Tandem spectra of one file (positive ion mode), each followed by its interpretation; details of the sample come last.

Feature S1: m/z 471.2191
[164.056,1]
[187.097,3] [C9H15O4+]
[223.069,1]
[227.087,15] [C9H16NaO5+]
[228.094,1]
[245.137,9]
[267.119,10] [C12H20NaO5+]
[268.115,2]
[396.147,1]
[471.218,100] [C21H36NaO10+ precursor]
C21H36NaO10+; most likely C21H36O10 as [M+Na]+. No structure assigned. This scan alone may not settle the call. (p = 0.92). Retention time: 252 s.

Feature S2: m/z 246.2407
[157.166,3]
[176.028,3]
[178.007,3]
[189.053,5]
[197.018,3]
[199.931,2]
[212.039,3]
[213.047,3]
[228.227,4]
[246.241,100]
Tentative composition C14H32NO2+. This scan alone may not settle the call. Retention time: 252 s.

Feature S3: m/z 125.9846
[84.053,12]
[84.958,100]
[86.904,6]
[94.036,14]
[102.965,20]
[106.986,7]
Likely inorganic or metal-containing ion. This scan alone may not settle the call. (p = 0.62). Retention time: 251 s.

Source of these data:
Organism or sample type: Citrus sinensis
Instrument: maXis 4G
Preparation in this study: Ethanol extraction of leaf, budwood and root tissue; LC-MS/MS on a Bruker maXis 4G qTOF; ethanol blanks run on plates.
Run details: extract: ethanol; material: Budwood; setting: orchard grove; disease rating: 3; genotype: rootstock Swingle; strain: Valencia scion
Data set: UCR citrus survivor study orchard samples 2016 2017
